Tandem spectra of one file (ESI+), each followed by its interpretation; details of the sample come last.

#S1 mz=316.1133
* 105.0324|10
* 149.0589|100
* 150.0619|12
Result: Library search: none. Ranked ion formulas (unconfirmed): C12H18N3O7+ (score 0.14, explains 67%). Retention 749 s.

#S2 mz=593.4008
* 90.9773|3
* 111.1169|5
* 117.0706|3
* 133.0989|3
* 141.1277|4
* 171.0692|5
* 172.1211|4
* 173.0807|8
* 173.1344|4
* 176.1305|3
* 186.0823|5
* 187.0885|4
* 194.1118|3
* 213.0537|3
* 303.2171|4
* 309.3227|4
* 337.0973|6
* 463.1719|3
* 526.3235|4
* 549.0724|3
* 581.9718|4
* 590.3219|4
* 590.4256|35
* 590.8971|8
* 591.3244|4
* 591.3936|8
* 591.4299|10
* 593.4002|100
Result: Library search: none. No confident formula. By mass alone: 141.1277 C9H17O+, 117.0706 C9H9+, 111.1169 C8H15+. Retention 423 s.

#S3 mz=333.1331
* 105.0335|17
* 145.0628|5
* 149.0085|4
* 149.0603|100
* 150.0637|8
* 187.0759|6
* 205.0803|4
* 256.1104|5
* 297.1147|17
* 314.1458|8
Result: Ion formula probably C18H21O6+. (p = 0.74). Retention 145 s.
Fragment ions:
- m/z 187.0759 C12H11O2+ (loss of C6H10O4)
- m/z 149.0603 C9H9O2+ (loss of C9H12O4)
- m/z 149.0085 C4H5O6+ (loss of C14H16)
- m/z 105.0335 C7H5O+

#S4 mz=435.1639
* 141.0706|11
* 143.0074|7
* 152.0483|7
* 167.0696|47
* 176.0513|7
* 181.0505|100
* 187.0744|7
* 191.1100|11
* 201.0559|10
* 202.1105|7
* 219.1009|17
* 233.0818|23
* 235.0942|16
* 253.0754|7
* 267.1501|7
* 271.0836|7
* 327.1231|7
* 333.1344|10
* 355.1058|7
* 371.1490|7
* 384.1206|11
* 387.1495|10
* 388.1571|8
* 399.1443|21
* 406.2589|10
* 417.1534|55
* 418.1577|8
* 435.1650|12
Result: Likely formula C22H26O9 ([M+H]+, ion C22H27O9+). Likely class: Furanoid lignans. (p = 0.83). Retention 162 s.
Structure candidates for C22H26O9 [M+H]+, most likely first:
- Ciwujiatone, COc1cc(C(=O)C2COC(c3cc(OC)c(O)c(OC)c3)C2CO)cc(OC)c1O, p=38%
- other, p=62%
Fragment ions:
- m/z 435.1650 C22H27O9+ (precursor)
- m/z 417.1534 C22H25O8+ (loss of H2O)
- m/z 399.1443 C22H23O7+ (loss of 2 H2O)
- m/z 384.1206 C21H20O7+•
- m/z 371.1490 C21H23O6+ (loss of CH2O2 + H2O)
- m/z 333.1344 C18H21O6+ (loss of C4H6O3)
- m/z 327.1231 C19H19O5+ (loss of C3H8O4)
- m/z 233.0818 C13H13O4+
- m/z 219.1009 C13H15O3+
- m/z 187.0744 C12H11O2+
- m/z 167.0696 C9H11O3+
- m/z 141.0706 C11H9+

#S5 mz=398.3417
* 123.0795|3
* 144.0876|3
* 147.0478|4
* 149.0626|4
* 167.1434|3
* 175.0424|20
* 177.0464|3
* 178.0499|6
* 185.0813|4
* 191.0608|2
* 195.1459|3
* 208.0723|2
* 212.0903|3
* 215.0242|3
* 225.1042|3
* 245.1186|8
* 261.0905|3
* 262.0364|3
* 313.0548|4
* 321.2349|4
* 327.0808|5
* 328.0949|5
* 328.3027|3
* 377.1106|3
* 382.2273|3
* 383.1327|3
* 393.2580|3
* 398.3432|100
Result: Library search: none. No confident formula. By mass alone: 167.1434 C11H19O+. Retention 246 s.

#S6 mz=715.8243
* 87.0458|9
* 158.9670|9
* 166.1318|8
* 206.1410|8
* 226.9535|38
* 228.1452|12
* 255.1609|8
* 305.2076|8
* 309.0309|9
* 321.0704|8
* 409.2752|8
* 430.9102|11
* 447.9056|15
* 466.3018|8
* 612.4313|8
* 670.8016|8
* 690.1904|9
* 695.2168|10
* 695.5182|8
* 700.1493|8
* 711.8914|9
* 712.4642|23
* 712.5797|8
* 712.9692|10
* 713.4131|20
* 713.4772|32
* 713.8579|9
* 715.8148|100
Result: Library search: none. No confident formula. Mass differences fit CH3NO to 670.8016. Retention 635 s.

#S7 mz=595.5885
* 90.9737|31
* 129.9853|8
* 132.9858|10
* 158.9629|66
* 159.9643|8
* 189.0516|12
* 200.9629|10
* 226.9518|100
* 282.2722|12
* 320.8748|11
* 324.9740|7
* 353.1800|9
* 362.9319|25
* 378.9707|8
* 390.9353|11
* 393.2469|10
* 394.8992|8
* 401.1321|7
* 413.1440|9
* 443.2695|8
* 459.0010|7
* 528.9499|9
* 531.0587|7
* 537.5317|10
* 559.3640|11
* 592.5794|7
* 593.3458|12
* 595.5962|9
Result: Likely inorganic or metal-containing ion. (p = 0.65). Retention 627 s.

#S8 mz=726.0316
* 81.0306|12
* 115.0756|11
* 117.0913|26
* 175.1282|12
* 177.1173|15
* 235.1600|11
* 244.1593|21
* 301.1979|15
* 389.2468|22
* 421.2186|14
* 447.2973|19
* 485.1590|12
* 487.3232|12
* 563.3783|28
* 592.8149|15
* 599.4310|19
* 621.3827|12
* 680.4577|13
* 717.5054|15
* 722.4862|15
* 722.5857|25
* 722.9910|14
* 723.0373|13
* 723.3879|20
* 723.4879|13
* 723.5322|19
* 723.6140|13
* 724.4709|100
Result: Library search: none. No confident formula. By mass alone: 117.0913 C6H13O2+, 115.0756 C6H11O2+. Retention 494 s.

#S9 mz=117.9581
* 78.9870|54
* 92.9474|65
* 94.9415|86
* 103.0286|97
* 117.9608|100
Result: Likely inorganic or metal-containing ion. (p = 0.65). Retention 729 s.

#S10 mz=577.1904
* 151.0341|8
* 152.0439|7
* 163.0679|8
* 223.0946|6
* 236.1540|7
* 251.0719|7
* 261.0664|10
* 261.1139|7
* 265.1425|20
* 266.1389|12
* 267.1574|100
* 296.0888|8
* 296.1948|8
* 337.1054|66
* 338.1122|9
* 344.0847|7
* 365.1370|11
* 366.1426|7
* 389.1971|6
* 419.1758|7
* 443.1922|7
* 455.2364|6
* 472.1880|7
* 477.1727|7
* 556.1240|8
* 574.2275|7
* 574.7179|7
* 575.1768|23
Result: Ion formula probably C26H34NaO13+. This ion alone may not settle the call. (p = 0.73). Retention 171 s.
Fragment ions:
- m/z 443.1922 C21H31O10+ (loss of C5H3NaO3)
- m/z 389.1971 C22H29O6+ (loss of C4H5NaO7)
- m/z 365.1370 C20H22NaO5+
- m/z 337.1054 C18H18NaO5+
- m/z 265.1425 C15H21O4+
- m/z 251.0719 C7H16NaO8+
- m/z 223.0946 C10H16NaO4+

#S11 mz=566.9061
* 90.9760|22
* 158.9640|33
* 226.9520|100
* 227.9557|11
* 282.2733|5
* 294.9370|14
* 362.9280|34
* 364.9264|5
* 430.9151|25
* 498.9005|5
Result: Likely inorganic or metal-containing ion. (p = 0.80). Retention 637 s.

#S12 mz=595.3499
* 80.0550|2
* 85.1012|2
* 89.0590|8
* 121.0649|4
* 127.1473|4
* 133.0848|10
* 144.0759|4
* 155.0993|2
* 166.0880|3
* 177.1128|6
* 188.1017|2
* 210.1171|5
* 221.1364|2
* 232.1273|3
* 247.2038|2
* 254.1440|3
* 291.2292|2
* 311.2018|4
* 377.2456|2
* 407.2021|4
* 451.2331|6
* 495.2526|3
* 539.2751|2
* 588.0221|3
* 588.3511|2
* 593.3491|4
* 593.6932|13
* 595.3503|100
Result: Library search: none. No confident formula. By mass alone: 144.0759 C5H10N3O2+, 127.1473 C9H19+, 121.0649 C8H9O+, 89.0590 C4H9O2+, 85.1012 C6H13+. Retention 365 s.

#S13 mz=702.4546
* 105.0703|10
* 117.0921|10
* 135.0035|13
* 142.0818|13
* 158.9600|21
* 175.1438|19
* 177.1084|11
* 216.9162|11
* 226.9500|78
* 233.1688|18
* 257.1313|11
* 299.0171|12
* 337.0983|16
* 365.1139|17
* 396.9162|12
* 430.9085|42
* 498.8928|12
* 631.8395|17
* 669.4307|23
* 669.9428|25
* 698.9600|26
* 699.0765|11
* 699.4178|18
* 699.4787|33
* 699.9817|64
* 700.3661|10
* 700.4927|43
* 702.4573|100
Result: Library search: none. No confident formula. By mass alone: 105.0703 C8H9+. Retention 495 s.

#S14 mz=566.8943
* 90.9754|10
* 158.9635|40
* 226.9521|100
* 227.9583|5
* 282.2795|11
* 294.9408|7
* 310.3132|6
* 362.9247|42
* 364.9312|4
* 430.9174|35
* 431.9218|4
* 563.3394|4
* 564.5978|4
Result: Likely inorganic or metal-containing ion. (p = 0.80). Retention 603 s.

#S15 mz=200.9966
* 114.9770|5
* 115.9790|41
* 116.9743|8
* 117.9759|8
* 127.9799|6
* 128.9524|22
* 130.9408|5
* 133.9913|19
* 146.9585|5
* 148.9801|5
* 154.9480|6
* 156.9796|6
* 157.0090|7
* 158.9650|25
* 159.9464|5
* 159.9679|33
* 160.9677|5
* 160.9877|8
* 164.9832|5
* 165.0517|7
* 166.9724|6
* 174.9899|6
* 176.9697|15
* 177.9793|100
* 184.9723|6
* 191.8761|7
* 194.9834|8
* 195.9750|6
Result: Likely inorganic or metal-containing ion. (p = 0.65). Retention 674 s.

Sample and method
Organism or sample type: Homo sapiens
MS platform: maXis
Study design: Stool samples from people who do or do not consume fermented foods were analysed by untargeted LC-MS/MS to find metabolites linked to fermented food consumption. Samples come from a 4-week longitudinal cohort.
Material: feces
Study: Danone fermentation study
